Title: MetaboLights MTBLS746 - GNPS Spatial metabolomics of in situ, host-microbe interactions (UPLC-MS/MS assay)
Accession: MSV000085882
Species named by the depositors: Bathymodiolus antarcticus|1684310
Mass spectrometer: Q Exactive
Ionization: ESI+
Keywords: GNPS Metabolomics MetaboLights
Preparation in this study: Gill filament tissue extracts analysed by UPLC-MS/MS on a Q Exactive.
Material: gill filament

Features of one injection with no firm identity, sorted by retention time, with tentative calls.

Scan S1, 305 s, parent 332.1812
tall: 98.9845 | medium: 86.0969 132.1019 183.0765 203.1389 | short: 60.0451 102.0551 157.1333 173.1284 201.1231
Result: Precursor loses C5H7NO3 to 203.1389. Low-mass fragments fit 173.1284 C8H17N2O2+, 132.1019 C6H14NO2+, 86.0969 C5H12N+. Possible markers: 86.0969 (leucine or isoleucine immonium).

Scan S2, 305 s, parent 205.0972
tall: 116.0708 [C5H10NO2+ loss of C6H3N] | medium: 70.0658 [C4H8N+] 71.0610 [C3H7N2+] 149.0233 188.0705 [C11H10NO2+ loss of NH3] | short: 57.0706 68.0273 90.0554 146.0599 [C9H8NO+ loss of C2H5NO] 159.0912
Result: Tentatively Tryptophan, NC(Cc1c[nH]c2ccccc12)C(=O)O or a related isomer (C11H12N2O2, [M+H]+). (p = 0.57).
Chance of each structure for C11H12N2O2 [M+H]+: Tryptophan, NC(Cc1c[nH]c2ccccc12)C(=O)O, p=0.26; 2-(1H-indol-3-ylmethylamino)acetic acid, O=C(O)CNCc1c[nH]c2ccccc12, p=0.04; other, p=0.70

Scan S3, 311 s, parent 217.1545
tall: 111.0443 [C6H7O2+] 146.1173 [C7H16NO2+ loss of C3H5NO] 155.0700 173.0806 | medium: 57.0706 [C4H9+] 71.0861 [C5H11+] 86.0968 [C5H12N+] 89.0601 [C4H9O2+] 129.0546 [C6H9O3+ loss of C4H12N2] | short: 101.0600 [C5H9O2+]
Result: Tentative composition C10H21N2O3+. This spectrum alone may not be enough to confirm it. (p = 0.84)

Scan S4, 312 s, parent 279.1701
tall: 149.0231 [C8H5O3+] | medium: 86.0969 [C5H12N+] 120.0809 [C8H10N+] | short: 57.0706 [C4H9+] 70.0656 71.0861 147.0914 [C9H11N2+] 166.0862 [C9H12NO2+] 195.0806 223.0754
Result: Tentatively H-Ile-Phe, CCC(C)C(N)C(=O)NC(Cc1ccccc1)C(=O)O or a related isomer (C15H22N2O3, [M+H]+). Likely class: Carboxylic acids and derivatives. (p = 0.58).
Chance of each structure for C15H22N2O3 [M+H]+: H-Leu-Phe-OH, CC(C)CC(N)C(=O)NC(Cc1ccccc1)C(=O)O, p=0.12; H-Phe-Leu-OH, CC(C)CC(NC(=O)C(N)Cc1ccccc1)C(=O)O, p=0.06; H-Ile-Phe, CCC(C)C(N)C(=O)NC(Cc1ccccc1)C(=O)O, p=0.05; Phenylalanylisoleucine, CCC(C)C(NC(=O)C(N)Cc1ccccc1)C(=O)O, p=0.03; other, p=0.74

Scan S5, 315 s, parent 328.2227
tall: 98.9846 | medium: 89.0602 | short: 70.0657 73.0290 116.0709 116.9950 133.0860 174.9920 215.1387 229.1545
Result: Ion C16H30N3O4+, likely [M+H]+ of C16H29N3O4; structure open. Some main peaks are unassigned, so the spectrum may be mixed.

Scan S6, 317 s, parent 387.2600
tall: 86.0969 [C5H12N+] 161.1284 [C7H17N2O2+] | medium: 66.9805 72.0813 [C4H10N+] 129.1020 [C6H13N2O+] 144.1019 [C7H14NO2+] 171.1489 [C9H19N2O+] 189.1233 [C8H17N2O3+] 199.1438 [C10H19N2O2+] 387.2599 [precursor]
Result: Ion C18H35N4O5+, likely [M+H]+ of C18H34N4O5; structure open. (p = 0.88).
Chance of each structure for C18H34N4O5 [M+H]+: COC(=O)C(CCCCN)NC(=O)C(CC(C)C)NC(=O)C(C)NC(C)=O (in silico), p=0.10; other, p=0.90

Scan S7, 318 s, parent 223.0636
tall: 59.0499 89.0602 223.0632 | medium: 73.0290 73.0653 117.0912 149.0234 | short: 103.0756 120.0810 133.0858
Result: Low-mass fragments fit 133.0858 C6H13O3+, 120.0810 C8H10N+, 117.0912 C6H13O2+, 103.0756 C5H11O2+, 89.0602 C4H9O2+, 73.0653 C4H9O+, 73.0290 C3H5O2+. Possible markers: 89.0602 (polyethylene glycol unit).

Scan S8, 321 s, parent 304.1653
tall: 72.0814 [C4H10N+] 188.0705 [C11H10NO2+] 205.0969 [C11H13N2O2+ loss of C5H9NO] | medium: 159.0916 [C10H11N2+] | short: 113.0599 [C6H9O2+] 116.0709 130.0653 144.0807 [C10H10N+] 170.0596 [C11H8NO+] 287.1387 [C16H19N2O3+ loss of NH3]
Result: Likely Val-trp, CC(C)C(N)C(=O)NC(Cc1c[nH]c2ccccc12)C(=O)O or a close isomer (C16H21N3O3, [M+H]+). Likely class: Carboxylic acids and derivatives. (p = 0.86).
Chance of each structure for C16H21N3O3 [M+H]+: Val-trp, CC(C)C(N)C(=O)NC(Cc1c[nH]c2ccccc12)C(=O)O, p=0.86; other, p=0.14

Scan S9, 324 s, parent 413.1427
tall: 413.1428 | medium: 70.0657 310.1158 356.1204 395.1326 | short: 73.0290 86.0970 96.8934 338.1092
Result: Tentative formulas, best first: C21H19F2N4O3+ 0.35. Precursor loses H2O to 395.1326. Low-mass fragments fit 86.0970 C5H12N+, 73.0290 C3H5O2+, 70.0657 C4H8N+. Possible markers: 86.0970 (leucine or isoleucine immonium), 70.0657 (proline immonium).

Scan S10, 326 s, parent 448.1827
tall: 159.0916 [C10H11N2+] | medium: 70.0657 [C4H8N+] 130.0651 [C9H8N+] 149.0233 [C8H5O3+] 302.1131 | short: 57.0706 [C4H9+] 86.0969 [C5H12N+] 150.0264 170.0598 [C11H8NO+] 187.0866 [C11H11N2O+]
Result: Tentative composition C20H26N5O7+. This spectrum alone may not be enough to confirm it. (p = 0.62).
Chance of each structure for C20H25N5O7 [M+H]+: NC(Cc1cnc[nH]1)C(=O)NC(Cc1ccc(O)cc1)C(=O)NC(CCC(=O)O)C(=O)O, p=0.35; other, p=0.65

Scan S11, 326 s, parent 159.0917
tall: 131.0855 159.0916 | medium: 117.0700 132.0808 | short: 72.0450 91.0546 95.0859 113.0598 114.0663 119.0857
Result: Ion C10H11N2+, likely [M+H]+ of C10H10N2; structure open.

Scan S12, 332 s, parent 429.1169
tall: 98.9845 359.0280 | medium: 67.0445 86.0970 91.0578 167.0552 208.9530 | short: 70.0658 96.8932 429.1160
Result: Low-mass fragments fit 86.0970 C5H12N+, 70.0658 C4H8N+. Possible markers: 86.0970 (leucine or isoleucine immonium).

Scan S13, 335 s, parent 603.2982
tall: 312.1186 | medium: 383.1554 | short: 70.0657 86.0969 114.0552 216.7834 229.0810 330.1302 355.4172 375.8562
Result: Low-mass fragments fit 114.0552 C5H8NO2+, 86.0969 C5H12N+, 70.0657 C4H8N+.

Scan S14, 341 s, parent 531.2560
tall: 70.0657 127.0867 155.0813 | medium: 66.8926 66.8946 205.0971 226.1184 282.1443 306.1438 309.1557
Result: Low-mass fragments fit 155.0813 C7H11N2O2+, 127.0867 C6H11N2O+, 70.0657 C4H8N+. Possible markers: 70.0657 (proline immonium).

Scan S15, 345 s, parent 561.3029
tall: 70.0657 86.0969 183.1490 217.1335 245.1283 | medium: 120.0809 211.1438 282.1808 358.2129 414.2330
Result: Low-mass fragments fit 120.0809 C8H10N+, 86.0969 C5H12N+, 70.0657 C4H8N+. Possible markers: 120.0809 (phenylalanine immonium), 86.0969 (leucine or isoleucine immonium), 70.0657 (proline immonium).

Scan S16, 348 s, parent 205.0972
tall: 116.0708 [C5H10NO2+ loss of C6H3N] 188.0705 [C11H10NO2+ loss of NH3] | medium: 70.0658 [C4H8N+] 146.0599 [C9H8NO+ loss of C2H5NO] | short: 71.0610 [C3H7N2+] 90.0554 132.0810 144.0808 149.0232 159.0916
Result: Tentatively Tryptophan, NC(Cc1c[nH]c2ccccc12)C(=O)O or a related isomer (C11H12N2O2, [M+H]+). (p = 0.57).
Chance of each structure for C11H12N2O2 [M+H]+: Tryptophan, NC(Cc1c[nH]c2ccccc12)C(=O)O, p=0.26; 2-(1H-indol-3-ylmethylamino)acetic acid, O=C(O)CNCc1c[nH]c2ccccc12, p=0.04; other, p=0.70

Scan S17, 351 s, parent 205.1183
tall: 116.0708 [C5H10NO2+ loss of C3H7NO2] 188.0704 | medium: 70.0657 [C4H8N+] 146.0599 | short: 71.0610 [C3H7N2+] 90.0555 144.0807 149.0232 159.0916 205.1179 [precursor]
Result: Tentative composition C8H17N2O4+. This spectrum alone may not be enough to confirm it. (p = 0.84)

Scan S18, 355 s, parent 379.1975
tall: 188.0704 [C11H10NO2+] 205.0970 [C11H13N2O2+] | medium: 159.0916 [C10H11N2+] | short: 60.0451 66.9567 102.0554 130.0498 [C5H8NO3+] 130.0649 187.0864 316.1289
Result: Tentative composition C18H27N4O5+. (p = 0.75).
Chance of each structure for C18H23N3O5 [M+NH4]+: CC(C)(C)OC(=O)NCC(=O)NC(Cc1c[nH]c2ccccc12)C(=O)O, p=0.29; other, p=0.71

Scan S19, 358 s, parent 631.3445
tall: 70.0658 [C4H8N+] 169.0970 [C8H13N2O2+] 183.1492 [C10H19N2O+] 211.1439 [C11H19N2O2+] 392.2177 | medium: 86.0968 [C5H12N+] 141.1021 [C7H13N2O+] 222.1235 [C11H16N3O2+] 295.1645 [C13H21N5O3+•] | short: 240.1343 [C11H18N3O3+]
Result: Tentative composition C31H47N6O8+. (p = 0.57)

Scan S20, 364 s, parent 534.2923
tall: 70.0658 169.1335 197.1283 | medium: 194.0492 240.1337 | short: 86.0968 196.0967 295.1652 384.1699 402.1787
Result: Low-mass fragments fit 169.1335 C9H17N2O+, 86.0968 C5H12N+, 70.0658 C4H8N+. Possible markers: 70.0658 (proline immonium).

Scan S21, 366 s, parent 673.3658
tall: 110.0715 [C5H8N3+] 209.1028 354.1553 [C17H24NO7+] | medium: 67.9031 70.0657 [C4H8N+] 181.1079 372.1655 [C17H26NO8+] 485.2500 [C21H35N5O8+•] | short: 86.0968 [C5H12N+] 235.1071
Result: Ion C32H49N8O8+, likely [M+H]+ of C32H48N8O8; structure open. (p = 0.84)

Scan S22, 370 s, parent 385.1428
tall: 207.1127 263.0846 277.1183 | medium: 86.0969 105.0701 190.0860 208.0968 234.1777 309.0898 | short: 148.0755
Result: Low-mass fragments fit 105.0701 C8H9+, 86.0969 C5H12N+. Possible markers: 86.0969 (leucine or isoleucine immonium).

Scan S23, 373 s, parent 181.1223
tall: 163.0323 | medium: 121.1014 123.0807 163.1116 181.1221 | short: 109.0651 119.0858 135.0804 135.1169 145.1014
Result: The ion is C11H17O2+.

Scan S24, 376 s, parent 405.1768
tall: 159.0916 [C10H11N2+] | medium: 259.1074 [C14H15N2O3+] | short: 102.0554 130.0650 [C9H8N+] 132.0809 144.0807 [C10H10N+] 170.0599 [C11H8NO+] 187.0863 [C11H11N2O+] 280.1077 285.0097
Result: Tentatively CC(NC(=O)C(Cc1c[nH]c2ccccc12)NC(=O)C(N)CCC(=O)O)C(=O)O or a related isomer (C19H24N4O6, [M+H]+). (p = 0.50)

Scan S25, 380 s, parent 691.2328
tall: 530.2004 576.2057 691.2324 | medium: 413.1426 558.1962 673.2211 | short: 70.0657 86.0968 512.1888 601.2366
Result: Tentative formulas, best first: C36H39N2O10S+ 0.10. Low-mass fragments fit 70.0657 C4H8N+.

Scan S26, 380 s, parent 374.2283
tall: 66.9744 86.0970 [C5H12N+] 215.1388 [C10H19N2O3+] | medium: 70.0658 [C4H8N+] 91.0578 98.9842 132.1019 [C6H14NO2+] 197.1282 [C10H17N2O2+] | short: 146.1175 [C7H16NO2+] 288.0067
Result: Ion C17H32N3O6+, likely [M+H]+ of C17H31N3O6; structure open. (p = 0.72).
Chance of each structure for C17H31N3O6 [M+H]+: Ile-Glu-Ile, CCC(C)C(N)C(=O)NC(CCC(=O)O)C(=O)NC(C(=O)O)C(C)CC, p=0.13; Leu-Glu-Leu, CC(C)CC(N)C(=O)NC(CCC(=O)O)C(=O)NC(CC(C)C)C(=O)O, p=0.10; Leu-Glu-Ile, CCC(C)C(NC(=O)C(CCC(=O)O)NC(=O)C(N)CC(C)C)C(=O)O, p=0.08; Glu-Ile-Leu, CCC(C)C(NC(=O)C(N)CCC(=O)O)C(=O)NC(CC(C)C)C(=O)O, p=0.06; other, p=0.63

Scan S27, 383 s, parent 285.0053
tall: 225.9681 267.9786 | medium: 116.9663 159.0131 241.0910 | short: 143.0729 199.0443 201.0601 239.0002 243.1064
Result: Likely inorganic or metal-containing ion. (p = 0.80)

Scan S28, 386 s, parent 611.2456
tall: 159.0914 [C10H11N2+] | medium: 70.0657 [C4H8N+] 130.0652 [C9H8N+] 136.0759 [C8H10NO+] 193.0972 [C10H13N2O2+] 256.0923 [C8H12N6O4+•] 298.1182 [C14H14N6O2+•] | short: 86.0969 [C5H12N+] 91.0578 356.0701
Result: Tentative composition C29H35N6O9+. (p = 0.72)

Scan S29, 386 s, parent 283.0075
tall: 223.9700 [C9H7BrNO+ loss of C2H5NO] 265.9808 [C11H9BrNO2+ loss of NH3] | short: 89.0601 96.9220 114.9176 [C3Br+] 143.0726 157.0176 158.0845 237.0018 [C10H10BrN2+ loss of CH2O2] 273.8980
Result: Tentatively 5-Bromo-tryptophan, NC(Cc1c[nH]c2ccc(Br)cc12)C(=O)O or a related isomer (C11H11BrN2O2, [M+H]+). (p = 0.51).
Chance of each structure for C11H11BrN2O2 [M+H]+: 5-Bromo-tryptophan, NC(Cc1c[nH]c2ccc(Br)cc12)C(=O)O, p=0.22; 2-amino-3-(6-bromo-1H-indol-3-yl)propanoic acid, NC(Cc1c[nH]c2cc(Br)ccc12)C(=O)O, p=0.18; other, p=0.60

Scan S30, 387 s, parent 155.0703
tall: 109.1014 155.0702 [precursor] | medium: 67.0550 [C5H7+ loss of C3H4O3] 81.0704 [C6H9+ loss of C2H2O3] 95.0859 109.0650 [C7H9O+ loss of CH2O2] 127.0754 [C7H11O2+ loss of CO] 137.0961 | short: 95.0495 [C6H7O+ loss of C2H4O2] 137.0596 [C8H9O2+ loss of H2O]
Result: Ion C8H11O3+, likely [M+H]+ of C8H10O3; structure open. (p = 0.71)

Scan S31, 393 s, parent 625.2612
tall: 130.0653 [C9H8N+] 136.0756 [C8H10NO+] 159.0917 [C10H11N2+] 256.0923 [C8H12N6O4+•] | medium: 70.0657 [C4H8N+] 86.0969 [C5H12N+] 187.0865 [C11H11N2O+] 193.0974 [C10H13N2O2+] 298.1186 [C16H16N3O3+] 373.1500 [C17H25O9+]
Result: Tentative composition C30H37N6O9+. (p = 0.79)

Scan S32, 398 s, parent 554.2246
tall: 159.0915 [C10H11N2+] | medium: 130.0651 [C9H8N+] 187.0865 [C11H11N2O+] | short: 70.0658 [C4H8N+] 86.0970 [C5H12N+] 170.0599 [C11H8NO+] 182.0811 [C9H12NO3+] 227.0813 [C13H11N2O2+] 298.1187 [C16H16N3O3+] 408.1544
Result: Ion C27H32N5O8+, likely [M+H]+ of C27H31N5O8; structure open. (p = 0.85)

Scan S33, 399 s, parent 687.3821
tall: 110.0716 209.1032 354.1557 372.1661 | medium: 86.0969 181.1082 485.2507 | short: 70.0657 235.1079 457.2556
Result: Low-mass fragments fit 110.0716 C5H8N3+, 86.0969 C5H12N+, 70.0657 C4H8N+. Possible markers: 110.0716 (histidine immonium), 86.0969 (leucine or isoleucine immonium).

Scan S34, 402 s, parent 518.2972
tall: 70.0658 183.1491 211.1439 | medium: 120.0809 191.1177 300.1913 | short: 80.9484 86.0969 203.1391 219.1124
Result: Low-mass fragments fit 120.0809 C8H10N+, 86.0969 C5H12N+, 70.0658 C4H8N+. Possible markers: 120.0809 (phenylalanine immonium), 70.0658 (proline immonium).
